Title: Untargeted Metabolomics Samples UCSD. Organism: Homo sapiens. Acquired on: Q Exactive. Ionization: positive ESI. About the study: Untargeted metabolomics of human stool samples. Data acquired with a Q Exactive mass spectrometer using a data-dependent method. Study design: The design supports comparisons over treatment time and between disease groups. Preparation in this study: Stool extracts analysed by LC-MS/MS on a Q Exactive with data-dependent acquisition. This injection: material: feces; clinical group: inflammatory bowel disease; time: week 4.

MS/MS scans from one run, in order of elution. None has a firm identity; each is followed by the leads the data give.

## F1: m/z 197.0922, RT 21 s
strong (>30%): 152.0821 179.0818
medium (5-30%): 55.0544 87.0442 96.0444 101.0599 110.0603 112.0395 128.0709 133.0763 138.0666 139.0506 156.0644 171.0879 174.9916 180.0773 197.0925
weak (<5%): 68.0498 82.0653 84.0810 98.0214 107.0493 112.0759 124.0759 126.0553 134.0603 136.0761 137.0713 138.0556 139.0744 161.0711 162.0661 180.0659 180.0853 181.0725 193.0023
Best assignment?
Tentative composition C9H13N2O3+. This ion alone may not settle the call.

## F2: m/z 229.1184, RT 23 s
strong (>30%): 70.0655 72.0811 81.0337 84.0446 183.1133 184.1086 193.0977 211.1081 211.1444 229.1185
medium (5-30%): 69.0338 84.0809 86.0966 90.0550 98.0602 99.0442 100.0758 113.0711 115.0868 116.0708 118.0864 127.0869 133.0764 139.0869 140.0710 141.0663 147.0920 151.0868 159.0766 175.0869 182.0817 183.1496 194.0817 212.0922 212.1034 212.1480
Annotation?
The ion is C10H17N2O4+. Likely class: Carboxylic acids and derivatives. Confidence 0.99.
Peak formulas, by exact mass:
  69.0338: C4H5O+
  70.0655: C4H8N+
  72.0811: C4H10N+
  81.0337: C5H5O+
  84.0446: C4H6NO+
  84.0809: C5H10N+
  86.0966: C5H12N+
  90.0550: C3H8NO2+
  98.0602: C5H8NO+
  99.0442: C5H7O2+
  100.0758: C5H10NO+
  113.0711: C5H9N2O+
  115.0868: C5H11N2O+
  116.0708: C5H10NO2+
  118.0864: C5H12NO2+
  127.0869: C6H11N2O+
  133.0764: C8H9N2+
  139.0869: C7H11N2O+
  140.0710: C7H10NO2+
  141.0663: C6H9N2O2+
  147.0920: C9H11N2+
  151.0868: C8H11N2O+
  159.0766: C6H11N2O3+
  175.0869: C10H11N2O+
  182.0817: C9H12NO3+
  183.1133: C9H15N2O2+
  193.0977: C10H13N2O2+
  194.0817: C10H12NO3+
  211.1081: C10H15N2O3+
  212.0922: C10H14NO4+
  229.1185: C10H17N2O4+ precursor

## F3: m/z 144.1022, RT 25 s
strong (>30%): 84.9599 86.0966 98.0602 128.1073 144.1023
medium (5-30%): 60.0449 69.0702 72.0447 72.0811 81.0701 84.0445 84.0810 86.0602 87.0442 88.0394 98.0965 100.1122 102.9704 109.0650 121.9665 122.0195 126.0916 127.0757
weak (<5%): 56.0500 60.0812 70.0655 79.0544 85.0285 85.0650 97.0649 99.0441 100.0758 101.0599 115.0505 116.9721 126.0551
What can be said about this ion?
Tentative composition C7H14NO2+. May be an in-source fragment. Confidence 0.81.
Peak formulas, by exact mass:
  60.0449: C2H6NO+
  60.0812: C3H10N+
  69.0702: C5H9+
  70.0655: C4H8N+
  72.0447: C3H6NO+
  72.0811: C4H10N+
  81.0701: C6H9+
  84.0445: C4H6NO+
  84.0810: C5H10N+
  86.0602: C4H8NO+
  86.0966: C5H12N+
  87.0442: C4H7O2+
  88.0394: C3H6NO2+
  98.0602: C5H8NO+
  98.0965: C6H12N+
  100.0758: C5H10NO+
  100.1122: C6H14N+
  109.0650: C7H9O+
  126.0916: C7H12NO+
  127.0757: C7H11O2+
  144.1023: C7H14NO2+ precursor

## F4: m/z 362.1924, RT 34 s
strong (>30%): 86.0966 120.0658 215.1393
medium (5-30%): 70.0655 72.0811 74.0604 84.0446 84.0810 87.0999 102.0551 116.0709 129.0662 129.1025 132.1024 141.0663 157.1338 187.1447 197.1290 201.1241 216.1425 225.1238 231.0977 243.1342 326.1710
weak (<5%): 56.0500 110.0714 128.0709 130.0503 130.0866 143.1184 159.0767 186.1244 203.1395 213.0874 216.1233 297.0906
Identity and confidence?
Tentatively Leu-Thr-Glu, CC(C)CC(N)C(=O)NC(C(=O)NC(CCC(=O)O)C(=O)O)C(C)O or a related isomer (C15H27N3O7, [M+H]+). Likely class: Polypeptides. Confidence 0.51.
Structure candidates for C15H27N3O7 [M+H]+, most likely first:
  Leu-Glu-Thr, CC(C)CC(N)C(=O)NC(CCC(=O)O)C(=O)NC(C(=O)O)C(C)O, p=0.09
  Ile-Glu-Thr, CCC(C)C(N)C(=O)NC(CCC(=O)O)C(=O)NC(C(=O)O)C(C)O, p=0.05
  Leu-Thr-Glu, CC(C)CC(N)C(=O)NC(C(=O)NC(CCC(=O)O)C(=O)O)C(C)O, p=0.04
  none of these, p=0.82
Peak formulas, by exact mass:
  70.0655: C4H8N+
  72.0811: C4H10N+
  74.0604: C3H8NO+
  84.0446: C4H6NO+
  84.0810: C5H10N+
  86.0966: C5H12N+
  102.0551: C4H8NO2+
  110.0714: C5H8N3+
  116.0709: C5H10NO2+
  120.0658: C4H10NO3+
  129.0662: C5H9N2O2+
  129.1025: C6H13N2O+
  130.0503: C5H8NO3+
  132.1024: C6H14NO2+
  141.0663: C6H9N2O2+
  157.1338: C8H17N2O+
  159.0767: C6H11N2O3+
  186.1244: C8H16N3O2+
  187.1447: C9H19N2O2+
  197.1290: C10H17N2O2+
  201.1241: C9H17N2O3+
  213.0874: C9H13N2O4+
  215.1393: C10H19N2O3+
  225.1238: C11H17N2O3+
  231.0977: C9H15N2O5+
  243.1342: C11H19N2O4+
  326.1710: C15H24N3O5+

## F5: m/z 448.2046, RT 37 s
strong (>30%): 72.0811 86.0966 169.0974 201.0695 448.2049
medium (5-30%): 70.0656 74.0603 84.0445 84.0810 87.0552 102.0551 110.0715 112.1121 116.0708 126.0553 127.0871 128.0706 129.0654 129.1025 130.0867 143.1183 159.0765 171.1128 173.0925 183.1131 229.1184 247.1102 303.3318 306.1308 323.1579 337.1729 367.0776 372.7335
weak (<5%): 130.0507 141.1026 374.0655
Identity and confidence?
Low-mass fragments fit 173.0925 C7H13N2O3+, 169.0974 C8H13N2O2+, 159.0765 C6H11N2O3+, 143.1183 C7H15N2O+, 141.1026 C7H13N2O+, 130.0867 C6H12NO2+, 130.0507 C5H8NO3+, 129.1025 C6H13N2O+, 128.0706 C6H10NO2+, 127.0871 C6H11N2O+, 126.0553 C6H8NO2+, 116.0708 C5H10NO2+, 112.1121 C7H14N+, 110.0715 C5H8N3+, 102.0551 C4H8NO2+, 87.0552 C3H7N2O+, 86.0966 C5H12N+, 84.0810 C5H10N+, 84.0445 C4H6NO+, 74.0603 C3H8NO+, 72.0811 C4H10N+, 70.0656 C4H8N+. Candidate ion formulas, none certain: C17H30N5O9+ (score 0.40, explains 100%). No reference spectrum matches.

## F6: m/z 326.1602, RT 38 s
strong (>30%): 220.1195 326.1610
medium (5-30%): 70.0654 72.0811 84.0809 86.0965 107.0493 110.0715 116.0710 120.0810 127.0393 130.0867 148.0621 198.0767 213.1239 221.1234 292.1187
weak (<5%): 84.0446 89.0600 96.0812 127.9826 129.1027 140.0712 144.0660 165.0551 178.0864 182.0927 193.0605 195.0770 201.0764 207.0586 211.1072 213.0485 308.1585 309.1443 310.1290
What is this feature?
Tentative composition C17H20N5O2+. Confidence 0.67.
Structure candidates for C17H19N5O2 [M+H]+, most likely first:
  4-[[[9-(oxan-2-yl)purin-6-yl]amino]methyl]phenol, Oc1ccc(CNc2ncnc3c2ncn3C2CCCCO2)cc1, p=0.24
  2-[[[9-(oxan-2-yl)purin-6-yl]amino]methyl]phenol, Oc1ccccc1CNc1ncnc2c1ncn2C1CCCCO1, p=0.03
  none of these, p=0.73
Peak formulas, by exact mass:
  70.0654: C4H8N+
  72.0811: C4H10N+
  84.0809: C5H10N+
  86.0965: C5H12N+
  107.0493: C7H7O+
  110.0715: C5H8N3+
  116.0710: C5H10NO2+
  120.0810: C8H10N+
  129.1027: C6H13N2O+
  130.0867: C6H12NO2+
  148.0621: C6H6N5+
  220.1195: C10H14N5O+
  326.1610: C17H20N5O2+ precursor

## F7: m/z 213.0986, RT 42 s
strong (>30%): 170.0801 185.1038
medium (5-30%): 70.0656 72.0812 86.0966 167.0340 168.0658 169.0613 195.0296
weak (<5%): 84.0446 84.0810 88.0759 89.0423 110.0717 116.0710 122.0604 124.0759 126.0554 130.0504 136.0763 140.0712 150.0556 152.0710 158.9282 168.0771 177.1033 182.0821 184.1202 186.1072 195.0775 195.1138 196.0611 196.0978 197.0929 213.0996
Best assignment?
C8H13N4O3+; most likely C8H12N4O3 as [M+H]+. No structure assigned. Confidence 0.89.
Structure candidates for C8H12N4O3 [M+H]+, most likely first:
  CN(C=O)c1c(N)n(C)c(=O)n(C)c1=O, p=0.48
  none of these, p=0.52
Peak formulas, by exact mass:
  70.0656: C4H8N+
  72.0812: C4H10N+
  84.0810: C5H10N+
  86.0966: C5H12N+
  88.0759: C4H10NO+
  110.0717: C5H8N3+
  116.0710: C5H10NO2+
  169.0613: C7H9N2O3+
  170.0801: C6H10N4O2+•
  185.1038: C7H13N4O2+
  213.0996: C8H13N4O3+ precursor

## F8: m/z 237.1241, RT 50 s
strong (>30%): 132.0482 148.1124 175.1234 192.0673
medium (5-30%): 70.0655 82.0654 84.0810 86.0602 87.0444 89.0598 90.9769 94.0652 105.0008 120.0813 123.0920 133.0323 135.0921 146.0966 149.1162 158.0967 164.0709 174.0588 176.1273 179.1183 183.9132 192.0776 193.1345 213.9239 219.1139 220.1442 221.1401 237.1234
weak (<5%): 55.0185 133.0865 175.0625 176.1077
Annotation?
The ion is C12H17N2O3+. A better scan would help confirm this. Confidence 0.93.
Peak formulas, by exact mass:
  55.0185: C3H3O+
  70.0655: C4H8N+
  82.0654: C5H8N+
  84.0810: C5H10N+
  86.0602: C4H8NO+
  87.0444: C4H7O2+
  94.0652: C6H8N+
  120.0813: C8H10N+
  123.0920: C7H11N2+
  135.0921: C8H11N2+
  146.0966: C10H12N+
  148.1124: C10H14N+
  158.0967: C11H12N+
  164.0709: C9H10NO2+
  175.1234: C11H15N2+
  176.1077: C11H14NO+
  179.1183: C10H15N2O+
  192.0776: C11H12O3+•
  193.1345: C11H17N2O+
  219.1139: C12H15N2O2+
  237.1234: C12H17N2O3+ precursor

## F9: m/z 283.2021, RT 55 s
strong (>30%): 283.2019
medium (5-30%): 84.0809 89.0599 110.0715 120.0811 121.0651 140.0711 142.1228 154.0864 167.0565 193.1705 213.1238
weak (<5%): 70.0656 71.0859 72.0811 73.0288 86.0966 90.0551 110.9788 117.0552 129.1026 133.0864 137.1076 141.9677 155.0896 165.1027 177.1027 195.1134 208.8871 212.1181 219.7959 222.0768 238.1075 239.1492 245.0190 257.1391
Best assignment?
Tentative composition C15H27N2O3+. This spectrum alone may not be enough to confirm it. Confidence 0.58.
Peak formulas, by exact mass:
  70.0656: C4H8N+
  71.0859: C5H11+
  72.0811: C4H10N+
  73.0288: C3H5O2+
  84.0809: C5H10N+
  86.0966: C5H12N+
  90.0551: C3H8NO2+
  117.0552: C5H9O3+
  120.0811: C8H10N+
  121.0651: C8H9O+
  129.1026: C6H13N2O+
  137.1076: C8H13N2+
  140.0711: C7H10NO2+
  142.1228: C8H16NO+
  154.0864: C8H12NO2+
  165.1027: C9H13N2O+
  193.1705: C12H21N2+
  195.1134: C10H15N2O2+
  213.1238: C10H17N2O3+
  283.2019: C15H27N2O3+ precursor

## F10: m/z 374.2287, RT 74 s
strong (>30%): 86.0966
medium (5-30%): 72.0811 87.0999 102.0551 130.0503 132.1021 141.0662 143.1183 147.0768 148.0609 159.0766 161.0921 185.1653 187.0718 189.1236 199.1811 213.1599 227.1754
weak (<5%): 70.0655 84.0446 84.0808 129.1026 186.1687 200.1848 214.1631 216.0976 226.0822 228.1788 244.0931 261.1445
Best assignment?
C17H32N3O6+; most likely C17H31N3O6 as [M+H]+. No structure assigned. Confidence 0.97.
Structure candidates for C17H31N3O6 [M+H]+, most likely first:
  Leu-Leu-Glu, CC(C)CC(N)C(=O)NC(CC(C)C)C(=O)NC(CCC(=O)O)C(=O)O, p=0.11
  Ile-Leu-Glu, CCC(C)C(N)C(=O)NC(CC(C)C)C(=O)NC(CCC(=O)O)C(=O)O, p=0.06
  Ile-Ile-Glu, CCC(C)C(N)C(=O)NC(C(=O)NC(CCC(=O)O)C(=O)O)C(C)CC, p=0.04
  none of these, p=0.79
Peak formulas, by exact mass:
  72.0811: C4H10N+
  86.0966: C5H12N+
  102.0551: C4H8NO2+
  130.0503: C5H8NO3+
  132.1021: C6H14NO2+
  141.0662: C6H9N2O2+
  143.1183: C7H15N2O+
  147.0768: C5H11N2O3+
  148.0609: C5H10NO4+
  159.0766: C6H11N2O3+
  161.0921: C6H13N2O3+
  185.1653: C10H21N2O+
  187.0718: C7H11N2O4+
  189.1236: C8H17N2O3+
  199.1811: C11H23N2O+
  213.1599: C11H21N2O2+
  227.1754: C12H23N2O2+

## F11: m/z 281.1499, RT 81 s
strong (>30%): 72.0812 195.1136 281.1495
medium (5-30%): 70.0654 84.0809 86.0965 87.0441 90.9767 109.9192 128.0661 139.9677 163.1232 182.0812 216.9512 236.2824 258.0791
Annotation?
Tentative composition C14H21N2O4+. This ion alone may not settle the call. Confidence 0.86.
Peak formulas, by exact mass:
  70.0654: C4H8N+
  72.0812: C4H10N+
  84.0809: C5H10N+
  86.0965: C5H12N+
  87.0441: C4H7O2+
  163.1232: C10H15N2+
  182.0812: C9H12NO3+
  195.1136: C10H15N2O2+
  281.1495: C14H21N2O4+ precursor

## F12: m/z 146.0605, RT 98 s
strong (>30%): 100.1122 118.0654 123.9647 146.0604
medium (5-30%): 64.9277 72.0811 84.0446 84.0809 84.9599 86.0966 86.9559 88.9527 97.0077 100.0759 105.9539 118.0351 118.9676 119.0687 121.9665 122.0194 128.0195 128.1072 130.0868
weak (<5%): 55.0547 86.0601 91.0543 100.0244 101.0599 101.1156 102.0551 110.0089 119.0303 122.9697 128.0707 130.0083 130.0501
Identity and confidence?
The ion is C9H8NO+. Some main peaks are unassigned, so the spectrum may be mixed.

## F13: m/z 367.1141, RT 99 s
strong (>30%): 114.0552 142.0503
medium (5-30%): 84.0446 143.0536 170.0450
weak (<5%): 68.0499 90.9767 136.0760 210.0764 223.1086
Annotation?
Tentative composition C16H19N2O8+. Confidence 0.61.
Peak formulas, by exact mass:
  84.0446: C4H6NO+
  114.0552: C5H8NO2+
  142.0503: C6H8NO3+
  170.0450: C7H8NO4+

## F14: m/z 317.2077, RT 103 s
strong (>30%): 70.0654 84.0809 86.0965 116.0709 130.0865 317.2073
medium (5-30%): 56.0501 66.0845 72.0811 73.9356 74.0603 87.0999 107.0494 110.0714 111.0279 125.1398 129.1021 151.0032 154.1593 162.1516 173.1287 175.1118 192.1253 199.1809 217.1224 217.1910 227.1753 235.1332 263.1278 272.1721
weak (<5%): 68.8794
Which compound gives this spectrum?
C15H29N2O5+; most likely C15H28N2O5 as [M+H]+. No structure assigned. Confidence 0.80.
Peak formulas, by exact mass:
  56.0501: C3H6N+
  70.0654: C4H8N+
  72.0811: C4H10N+
  74.0603: C3H8NO+
  84.0809: C5H10N+
  86.0965: C5H12N+
  107.0494: C7H7O+
  116.0709: C5H10NO2+
  129.1021: C6H13N2O+
  130.0865: C6H12NO2+
  154.1593: C10H20N+
  173.1287: C8H17N2O2+
  175.1118: C12H15O+
  199.1809: C11H23N2O+
  217.1224: C14H17O2+
  217.1910: C11H25N2O2+
  227.1753: C12H23N2O2+
  235.1332: C14H19O3+
  317.2073: C15H29N2O5+ precursor

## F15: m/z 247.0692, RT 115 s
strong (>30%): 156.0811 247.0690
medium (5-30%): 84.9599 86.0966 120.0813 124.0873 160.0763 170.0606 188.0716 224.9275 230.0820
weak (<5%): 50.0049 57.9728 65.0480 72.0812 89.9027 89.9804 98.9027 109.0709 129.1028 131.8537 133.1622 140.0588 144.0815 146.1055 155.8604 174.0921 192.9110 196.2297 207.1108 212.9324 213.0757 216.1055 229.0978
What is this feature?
The ion is C10H12N2NaO4+. This ion alone may not settle the call.

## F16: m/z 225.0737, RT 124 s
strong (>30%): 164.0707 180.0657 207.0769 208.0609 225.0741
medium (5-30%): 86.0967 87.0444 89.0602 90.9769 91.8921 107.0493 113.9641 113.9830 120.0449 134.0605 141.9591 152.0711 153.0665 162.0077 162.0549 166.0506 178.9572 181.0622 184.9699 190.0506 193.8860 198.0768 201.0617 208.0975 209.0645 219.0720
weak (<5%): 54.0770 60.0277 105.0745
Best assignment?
Low-mass fragments fit 153.0665 C7H9N2O2+, 152.0711 C8H10NO2+, 89.0602 C4H9O2+, 87.0444 C4H7O2+. Formula: undetermined. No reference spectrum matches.
